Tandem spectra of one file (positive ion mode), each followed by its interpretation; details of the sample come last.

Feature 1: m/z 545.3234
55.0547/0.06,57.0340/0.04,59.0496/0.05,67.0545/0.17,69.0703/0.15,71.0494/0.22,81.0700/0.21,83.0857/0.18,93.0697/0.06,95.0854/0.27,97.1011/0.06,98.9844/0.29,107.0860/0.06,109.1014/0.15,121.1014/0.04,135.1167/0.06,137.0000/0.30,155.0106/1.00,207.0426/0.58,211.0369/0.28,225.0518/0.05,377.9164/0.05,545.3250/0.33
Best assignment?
Small ions: 135.1167 C10H15+, 109.1014 C8H13+, 107.0860 C8H11+, 97.1011 C7H13+, 95.0854 C7H11+, 93.0697 C7H9+, 83.0857 C6H11+, 81.0700 C6H9+, 71.0494 C4H7O+, 69.0703 C5H9+, 67.0545 C5H7+, 55.0547 C4H7+. Formula candidates: C28H50O8P+, score 0.39. RT 489 s.

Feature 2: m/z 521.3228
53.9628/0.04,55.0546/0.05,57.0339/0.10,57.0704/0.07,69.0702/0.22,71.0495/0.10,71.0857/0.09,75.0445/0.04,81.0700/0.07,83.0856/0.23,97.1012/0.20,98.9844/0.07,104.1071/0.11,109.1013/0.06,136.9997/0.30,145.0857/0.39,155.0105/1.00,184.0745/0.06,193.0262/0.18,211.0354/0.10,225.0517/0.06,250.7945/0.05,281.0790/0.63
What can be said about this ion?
Tentative composition C26H50O8P+. This ion alone may not settle the call. Estimated probability 0.72. RT 483 s.
Annotated peaks: m/z 281.0790 C10H18O7P+; m/z 225.0517 C7H14O6P+; m/z 193.0262 C6H10O5P+; m/z 155.0105 C3H8O5P+; m/z 145.0857 C7H13O3+; m/z 136.9997 C3H6O4P+; m/z 109.1013 C8H13+; m/z 98.9844 H4O4P+; m/z 97.1012 C7H13+; m/z 83.0856 C6H11+; m/z 81.0700 C6H9+; m/z 75.0445 C3H7O2+; m/z 71.0857 C5H11+; m/z 71.0495 C4H7O+; m/z 69.0702 C5H9+; m/z 57.0704 C4H9+; m/z 57.0339 C3H5O+; m/z 55.0546 C4H7+

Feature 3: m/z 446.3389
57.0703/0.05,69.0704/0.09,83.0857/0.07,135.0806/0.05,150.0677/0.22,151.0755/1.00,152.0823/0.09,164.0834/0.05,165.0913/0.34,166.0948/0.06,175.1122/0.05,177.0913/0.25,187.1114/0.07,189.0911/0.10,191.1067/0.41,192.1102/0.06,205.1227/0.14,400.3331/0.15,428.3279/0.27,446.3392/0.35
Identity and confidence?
Mass differences fit H2O to 428.3279, CH2O2 to 400.3331. Formula candidates: C24H49NO4P+, score 0.51; C26H44N3O3+, score 0.47. The first would be C24H48NO4P as [M+H]+. If C24H49NO4P+: assigned ions: 428.3279 C24H47NO3P+, 187.1114 C13H15O+, 175.1122 C12H15O+, 135.0806 C9H11O+, 83.0857 C6H11+, 69.0704 C5H9+, 57.0703 C4H9+. RT 495 s.

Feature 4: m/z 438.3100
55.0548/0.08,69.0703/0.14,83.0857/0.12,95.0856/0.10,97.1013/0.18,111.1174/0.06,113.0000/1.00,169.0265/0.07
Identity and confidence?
Small ions: 111.1174 C8H15+, 97.1013 C7H13+, 95.0856 C7H11+, 83.0857 C6H11+, 69.0703 C5H9+, 55.0548 C4H7+. RT 481 s.

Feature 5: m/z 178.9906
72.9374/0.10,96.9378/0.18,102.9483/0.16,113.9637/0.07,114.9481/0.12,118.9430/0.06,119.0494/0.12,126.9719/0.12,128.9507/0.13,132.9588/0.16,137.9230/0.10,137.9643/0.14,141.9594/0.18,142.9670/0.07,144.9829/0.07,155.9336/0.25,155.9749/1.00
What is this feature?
Reads as inorganic or metal-containing ion. Estimated probability 0.80. RT 493 s.

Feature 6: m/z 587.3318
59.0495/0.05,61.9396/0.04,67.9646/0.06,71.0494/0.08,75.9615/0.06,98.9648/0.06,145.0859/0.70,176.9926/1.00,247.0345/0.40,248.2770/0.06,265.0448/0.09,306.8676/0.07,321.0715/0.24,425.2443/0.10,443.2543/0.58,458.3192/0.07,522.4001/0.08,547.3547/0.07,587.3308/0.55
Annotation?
Tentative composition C28H53NaO9P+. RT 497 s.
Annotated peaks: m/z 587.3308 C28H53NaO9P+ (precursor); m/z 443.2543 C21H41NaO6P+; m/z 425.2443 C21H39NaO5P+; m/z 321.0715 C10H19NaO8P+; m/z 265.0448 C7H15NaO7P+; m/z 247.0345 C7H13NaO6P+; m/z 176.9926 C3H7NaO5P+; m/z 145.0859 C7H13O3+; m/z 71.0494 C4H7O+; m/z 59.0495 C3H7O+

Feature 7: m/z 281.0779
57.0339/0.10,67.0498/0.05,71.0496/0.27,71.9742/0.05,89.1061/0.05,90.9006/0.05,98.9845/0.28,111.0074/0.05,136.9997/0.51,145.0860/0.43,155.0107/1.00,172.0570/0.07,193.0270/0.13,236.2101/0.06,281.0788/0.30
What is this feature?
Formula candidates: C10H18O7P+, score 0.58; C15H14NaO4+, score 0.20. The first would be C10H17O7P as [M+H]+. If C10H18O7P+: fragment formulas: 193.0270 C6H10O5P+, 155.0107 C3H8O5P+, 145.0860 C7H13O3+, 136.9997 C3H6O4P+, 111.0074 C5H3O3+, 98.9845 H4O4P+, 71.0496 C4H7O+, 57.0339 C3H5O+. RT 500 s.

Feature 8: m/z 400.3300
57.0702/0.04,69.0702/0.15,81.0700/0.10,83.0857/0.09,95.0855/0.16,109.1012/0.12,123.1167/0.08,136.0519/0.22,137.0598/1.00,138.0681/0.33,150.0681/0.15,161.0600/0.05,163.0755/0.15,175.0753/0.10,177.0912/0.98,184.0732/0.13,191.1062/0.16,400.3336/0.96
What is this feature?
Small ions: 123.1167 C9H15+, 109.1012 C8H13+, 95.0855 C7H11+, 83.0857 C6H11+, 81.0700 C6H9+, 69.0702 C5H9+. RT 492 s.

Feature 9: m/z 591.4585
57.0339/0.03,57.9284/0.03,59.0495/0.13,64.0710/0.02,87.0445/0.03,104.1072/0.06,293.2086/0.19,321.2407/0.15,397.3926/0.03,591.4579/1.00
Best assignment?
Tentative composition C34H64NaO6+. This scan alone may not settle the call. Estimated probability 0.70. RT 487 s.
Structure candidates for C34H64O6 [M+Na]+, most likely first: 4,7-di(nonanoyloxy)heptyl nonanoate, CCCCCCCCC(=O)OCCCC(CCCOC(=O)CCCCCCCC)OC(=O)CCCCCCCC: 0.10; something else: 0.90
Annotated peaks: m/z 591.4579 C34H64NaO6+ (precursor); m/z 321.2407 C18H34NaO3+; m/z 293.2086 C16H30NaO3+; m/z 87.0445 C4H7O2+; m/z 59.0495 C3H7O+; m/z 57.0339 C3H5O+

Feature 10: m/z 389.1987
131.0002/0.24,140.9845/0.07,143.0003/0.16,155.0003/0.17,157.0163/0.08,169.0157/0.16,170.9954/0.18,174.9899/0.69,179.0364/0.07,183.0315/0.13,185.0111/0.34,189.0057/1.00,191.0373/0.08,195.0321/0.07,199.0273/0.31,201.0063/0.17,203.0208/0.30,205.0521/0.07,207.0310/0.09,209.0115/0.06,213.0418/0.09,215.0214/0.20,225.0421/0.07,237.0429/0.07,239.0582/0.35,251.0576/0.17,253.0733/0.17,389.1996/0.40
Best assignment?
Reads as metal adduct ion. Estimated probability 0.86. RT 499 s.

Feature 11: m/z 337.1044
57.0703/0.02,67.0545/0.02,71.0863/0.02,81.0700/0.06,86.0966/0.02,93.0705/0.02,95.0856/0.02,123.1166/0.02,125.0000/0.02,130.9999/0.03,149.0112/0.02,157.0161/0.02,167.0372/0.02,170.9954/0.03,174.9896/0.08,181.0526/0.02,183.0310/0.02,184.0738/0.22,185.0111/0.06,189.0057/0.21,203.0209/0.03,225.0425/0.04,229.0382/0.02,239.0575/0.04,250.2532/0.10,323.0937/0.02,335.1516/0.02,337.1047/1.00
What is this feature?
Small ions: 123.1166 C9H15+, 95.0856 C7H11+, 93.0705 C7H9+, 86.0966 C5H12N+, 81.0700 C6H9+, 67.0545 C5H7+, 57.0703 C4H9+. RT 485 s.

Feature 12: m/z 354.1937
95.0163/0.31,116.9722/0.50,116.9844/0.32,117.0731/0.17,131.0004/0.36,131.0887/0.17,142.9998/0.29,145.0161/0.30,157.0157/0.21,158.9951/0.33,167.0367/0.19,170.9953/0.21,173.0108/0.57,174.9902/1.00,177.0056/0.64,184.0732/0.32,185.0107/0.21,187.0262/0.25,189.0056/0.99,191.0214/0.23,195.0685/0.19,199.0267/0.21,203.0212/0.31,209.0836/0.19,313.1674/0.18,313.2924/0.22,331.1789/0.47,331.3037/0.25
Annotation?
Unassigned. RT 496 s.

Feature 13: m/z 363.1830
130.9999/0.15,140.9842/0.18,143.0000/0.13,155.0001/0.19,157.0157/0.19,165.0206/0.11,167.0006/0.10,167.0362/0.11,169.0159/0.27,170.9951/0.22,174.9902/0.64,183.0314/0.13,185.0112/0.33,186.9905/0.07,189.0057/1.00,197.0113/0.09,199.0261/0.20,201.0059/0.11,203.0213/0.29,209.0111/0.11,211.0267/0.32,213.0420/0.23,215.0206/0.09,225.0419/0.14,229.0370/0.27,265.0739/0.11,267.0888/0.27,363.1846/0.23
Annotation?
Reads as metal adduct ion. Estimated probability 0.92. RT 488 s.

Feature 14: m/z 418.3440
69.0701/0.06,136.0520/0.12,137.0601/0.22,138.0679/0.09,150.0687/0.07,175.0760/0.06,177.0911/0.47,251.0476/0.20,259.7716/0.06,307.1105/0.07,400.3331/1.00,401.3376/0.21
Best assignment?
Mass differences fit H2O to 400.3331. Small ions: 137.0601 C8H9O2+, 69.0701 C5H9+. Formula candidates: C23H49NO3P+, score 0.21; C25H44N3O2+, score 0.08. RT 492 s.

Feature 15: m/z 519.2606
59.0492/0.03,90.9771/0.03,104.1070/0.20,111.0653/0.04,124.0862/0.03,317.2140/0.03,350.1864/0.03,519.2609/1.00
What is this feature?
Small ions: 104.1070 C5H14NO+, 59.0492 C3H7O+. Possible markers: 104.1070 (choline). RT 494 s.

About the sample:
Organism or sample type: Mus musculus
Mass spectrometer: Q Exactive
Material: caecum
Extract: methanol-water (1:1)
Method: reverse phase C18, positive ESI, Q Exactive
Data set: ABX 3D Mouse Plates 1-16
